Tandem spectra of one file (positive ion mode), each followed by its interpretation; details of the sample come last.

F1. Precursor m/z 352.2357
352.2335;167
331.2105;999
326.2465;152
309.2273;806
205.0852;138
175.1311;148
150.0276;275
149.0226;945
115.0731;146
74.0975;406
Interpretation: Unassigned. RT 0.1 min.

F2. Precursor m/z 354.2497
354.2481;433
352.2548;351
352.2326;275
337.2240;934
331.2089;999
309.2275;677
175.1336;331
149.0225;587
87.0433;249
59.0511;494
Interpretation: Mass differences fit CH3NO to 309.2275. Small ions: 87.0433 C4H7O2+. RT 0.1 min.

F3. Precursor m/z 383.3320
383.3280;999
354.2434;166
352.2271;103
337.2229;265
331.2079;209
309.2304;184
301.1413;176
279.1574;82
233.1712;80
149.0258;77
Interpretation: Unknown. RT 0.1 min.

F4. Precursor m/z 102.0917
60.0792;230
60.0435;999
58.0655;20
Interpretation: Best ion formula, uncertain: C5H12NO+. (p = 0.80). RT 0.1 min.
Peak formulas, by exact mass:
60.0435: C2H6NO+ (C3H6 lost)

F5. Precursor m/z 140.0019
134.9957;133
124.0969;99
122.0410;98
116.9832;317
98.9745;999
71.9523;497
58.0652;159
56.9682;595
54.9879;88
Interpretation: Reads as inorganic or metal-containing ion. (p = 0.80). RT 0.1 min.

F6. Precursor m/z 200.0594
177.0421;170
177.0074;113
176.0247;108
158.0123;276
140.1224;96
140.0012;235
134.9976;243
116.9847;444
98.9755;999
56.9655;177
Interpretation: Reads as calcium adduct ion (CaC7H14NO3+). (p = 0.80). RT 0.1 min.

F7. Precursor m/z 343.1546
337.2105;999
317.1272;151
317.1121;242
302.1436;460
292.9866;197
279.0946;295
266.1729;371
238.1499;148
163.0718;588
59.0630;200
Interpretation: Best ion formula, uncertain: C20H23O5+. Much of the strong signal is not assigned to this ion. RT 0.2 min.

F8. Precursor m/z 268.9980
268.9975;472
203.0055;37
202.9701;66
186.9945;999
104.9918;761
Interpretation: Reads as salt cluster ion (C6H9O6Na4+). (p = 0.97). RT 0.4 min.

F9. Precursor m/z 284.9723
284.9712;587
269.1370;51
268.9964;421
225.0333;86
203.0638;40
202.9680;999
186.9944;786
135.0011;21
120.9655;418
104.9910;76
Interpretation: Reads as salt cluster ion (C6H9O6Na3K+). (p = 0.97). RT 0.4 min.

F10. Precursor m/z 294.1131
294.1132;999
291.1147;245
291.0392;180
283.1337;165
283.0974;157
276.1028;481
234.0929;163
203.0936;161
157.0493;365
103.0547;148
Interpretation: Best ion formula, uncertain: C18H16NO3+. This scan alone may not settle the call. RT 0.4 min.

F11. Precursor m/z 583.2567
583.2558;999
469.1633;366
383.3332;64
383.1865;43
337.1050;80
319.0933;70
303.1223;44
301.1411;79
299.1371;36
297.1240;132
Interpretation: Best ion formula, uncertain: C33H35N4O6+. (p = 0.55). RT 0.5 min.
Peak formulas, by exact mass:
297.1240: C17H17N2O3+
299.1371: C17H19N2O3+
319.0933: C15H15N2O6+
583.2558: C33H35N4O6+ precursor

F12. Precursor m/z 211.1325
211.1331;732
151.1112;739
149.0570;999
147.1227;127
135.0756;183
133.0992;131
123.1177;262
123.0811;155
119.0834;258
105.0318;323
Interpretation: Best ion formula, uncertain: C12H19O3+. RT 0.5 min.

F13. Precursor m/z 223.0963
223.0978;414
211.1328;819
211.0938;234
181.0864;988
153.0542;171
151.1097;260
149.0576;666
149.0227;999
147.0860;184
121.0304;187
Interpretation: C12H15O4+; most likely C12H14O4 as [M+H]+. No structure assigned. (p = 0.82). RT 0.5 min.
Ranked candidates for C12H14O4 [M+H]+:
Diethyl phthalate, CCOC(=O)c1ccccc1C(=O)OCC, p=0.26
none of these, p=0.74
Peak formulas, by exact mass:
149.0227: C8H5O3+ (C4H10O lost)
153.0542: C8H9O3+ (C4H6O lost)
181.0864: C10H13O3+ (C2H2O lost)
223.0978: C12H15O4+ precursor

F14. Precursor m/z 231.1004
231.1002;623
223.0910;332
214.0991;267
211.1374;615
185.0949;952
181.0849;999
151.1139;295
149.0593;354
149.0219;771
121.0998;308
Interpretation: Mass differences fit CH2O2 to 185.0949. RT 0.5 min.

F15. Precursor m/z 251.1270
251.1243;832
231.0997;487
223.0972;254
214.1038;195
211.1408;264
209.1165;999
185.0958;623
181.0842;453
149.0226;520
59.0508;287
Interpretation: Best ion formula, uncertain: C12H20NaO4+. The call may need more than this one scan. RT 0.5 min.

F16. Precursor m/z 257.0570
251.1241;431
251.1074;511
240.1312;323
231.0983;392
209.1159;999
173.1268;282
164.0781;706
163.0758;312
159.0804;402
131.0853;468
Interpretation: Mass differences fit H3PO4 to 159.0804. Small ions: 131.0853 C10H11+. RT 0.5 min.

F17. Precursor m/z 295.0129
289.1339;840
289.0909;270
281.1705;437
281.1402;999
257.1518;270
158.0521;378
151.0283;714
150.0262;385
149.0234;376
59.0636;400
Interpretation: Not annotated. RT 0.5 min.

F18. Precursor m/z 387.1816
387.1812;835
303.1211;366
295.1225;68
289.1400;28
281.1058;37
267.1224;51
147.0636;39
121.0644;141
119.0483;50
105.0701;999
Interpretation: C22H27O6+; most likely C22H26O6 as [M+H]+. No structure assigned. (p = 0.85). RT 0.5 min.
Ranked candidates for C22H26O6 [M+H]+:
Cc1ccc(C2OC3COC(c4ccc(C)cc4)OC3C(C(O)CO)O2)cc1, p=0.51
Cc1ccc(C2OCC(C3OC(c4ccc(C)cc4)OC3C(O)CO)O2)cc1, p=0.05
Cc1ccc(C2OCC(C(O)C(O)C3COC(c4ccc(C)cc4)O3)O2)cc1, p=0.04
none of these, p=0.40
Peak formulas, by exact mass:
105.0701: C8H9+
119.0483: C8H7O+
121.0644: C8H9O+
267.1224: C14H19O5+
303.1211: C17H19O5+ (C5H8O lost)
387.1812: C22H27O6+ precursor

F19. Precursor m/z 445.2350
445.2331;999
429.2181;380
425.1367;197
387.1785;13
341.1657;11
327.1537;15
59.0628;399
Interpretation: Composition C24H33N2O6+; not identified further. Another ion of the same compound would help confirm this. RT 0.5 min.

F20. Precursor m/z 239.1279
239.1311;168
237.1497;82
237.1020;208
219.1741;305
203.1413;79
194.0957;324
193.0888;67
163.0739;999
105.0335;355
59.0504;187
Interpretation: Composition C13H19O4+; not identified further. This scan alone may not settle the call. RT 0.5 min.

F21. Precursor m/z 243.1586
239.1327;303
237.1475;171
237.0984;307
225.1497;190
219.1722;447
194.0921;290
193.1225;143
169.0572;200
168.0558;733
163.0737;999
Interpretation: Not annotated. RT 0.5 min.

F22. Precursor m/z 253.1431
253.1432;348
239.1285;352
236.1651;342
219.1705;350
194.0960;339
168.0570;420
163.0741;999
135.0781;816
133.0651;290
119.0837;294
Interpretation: Best ion formula, uncertain: C14H21O4+. Much of the strong signal is not assigned to this ion. RT 0.5 min.

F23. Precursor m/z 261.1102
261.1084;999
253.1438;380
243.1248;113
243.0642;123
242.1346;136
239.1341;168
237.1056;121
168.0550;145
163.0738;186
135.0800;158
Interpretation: Composition C13H18NaO4+; not identified further. Another ion of the same compound would help confirm this. RT 0.5 min.

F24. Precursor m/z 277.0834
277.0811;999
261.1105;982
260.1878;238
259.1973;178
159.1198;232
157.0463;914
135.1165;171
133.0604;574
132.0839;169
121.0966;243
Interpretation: Small ions: 135.1165 C10H15+, 121.0966 C4H13N2O2+. RT 0.5 min.

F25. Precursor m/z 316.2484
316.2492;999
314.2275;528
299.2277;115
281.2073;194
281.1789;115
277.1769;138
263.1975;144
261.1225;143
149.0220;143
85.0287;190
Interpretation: Best ion formula, uncertain: C17H34NO4+. RT 0.5 min.

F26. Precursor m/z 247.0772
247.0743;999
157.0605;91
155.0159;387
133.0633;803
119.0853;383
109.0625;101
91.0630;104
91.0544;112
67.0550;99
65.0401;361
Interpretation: Small ions: 119.0853 C9H11+, 91.0544 C7H7+, 67.0550 C5H7+. RT 0.6 min.

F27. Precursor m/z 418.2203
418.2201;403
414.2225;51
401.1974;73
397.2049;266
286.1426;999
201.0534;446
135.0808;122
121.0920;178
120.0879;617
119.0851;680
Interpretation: Small ions: 135.0808 C9H11O+, 119.0851 C9H11+. RT 0.6 min.

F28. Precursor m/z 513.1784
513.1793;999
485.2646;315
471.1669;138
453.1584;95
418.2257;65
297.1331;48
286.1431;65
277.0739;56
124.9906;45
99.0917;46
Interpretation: Mass differences fit C2H2O to 471.1669, C2H4O2 to 453.1584. Small ions: 99.0917 C5H11N2+. RT 0.6 min.

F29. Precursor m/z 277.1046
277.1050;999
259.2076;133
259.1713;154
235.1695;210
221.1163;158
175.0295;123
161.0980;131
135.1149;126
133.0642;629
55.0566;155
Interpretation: Best ion formula, uncertain: C13H18NaO5+. RT 0.7 min.

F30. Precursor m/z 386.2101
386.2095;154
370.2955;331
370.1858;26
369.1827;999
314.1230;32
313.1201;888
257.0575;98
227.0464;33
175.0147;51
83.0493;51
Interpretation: Best ion formula, uncertain: C19H33NO5P+. (p = 0.57). RT 0.8 min.
Peak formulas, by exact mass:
83.0493: C5H7O+
175.0147: C6H8O4P+
257.0575: C11H14O5P+
313.1201: C15H22O5P+ (C4H11N lost)
369.1827: C19H30O5P+ (NH3 lost)
386.2095: C19H33NO5P+ precursor

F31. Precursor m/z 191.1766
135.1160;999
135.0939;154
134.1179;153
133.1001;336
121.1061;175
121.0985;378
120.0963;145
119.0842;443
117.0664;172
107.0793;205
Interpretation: Small ions: 134.1179 C6H16NO2+. RT 0.8 min.

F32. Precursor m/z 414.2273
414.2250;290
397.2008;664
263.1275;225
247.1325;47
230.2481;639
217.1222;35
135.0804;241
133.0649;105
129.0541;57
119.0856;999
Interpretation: C24H32NO5+; most likely C24H28O5 as [M+NH4]+. No structure assigned. (p = 0.85). RT 0.8 min.
Peak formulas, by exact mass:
119.0856: C9H11+
129.0541: C6H9O3+
133.0649: C9H9O+
135.0804: C9H11O+
247.1325: C15H19O3+
263.1275: C15H19O4+
397.2008: C24H29O5+ (NH3 lost)
414.2250: C24H32NO5+ precursor

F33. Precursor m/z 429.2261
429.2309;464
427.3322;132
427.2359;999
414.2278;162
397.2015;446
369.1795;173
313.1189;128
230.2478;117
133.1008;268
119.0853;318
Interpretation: Small ions: 133.1008 C10H13+, 119.0853 C9H11+. RT 0.9 min.

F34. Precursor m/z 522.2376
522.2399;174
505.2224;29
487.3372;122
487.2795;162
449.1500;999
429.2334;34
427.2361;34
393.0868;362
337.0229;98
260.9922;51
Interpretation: Candidate ion formulas, none certain: C23H40NO10S+, score 0.26. RT 0.9 min.

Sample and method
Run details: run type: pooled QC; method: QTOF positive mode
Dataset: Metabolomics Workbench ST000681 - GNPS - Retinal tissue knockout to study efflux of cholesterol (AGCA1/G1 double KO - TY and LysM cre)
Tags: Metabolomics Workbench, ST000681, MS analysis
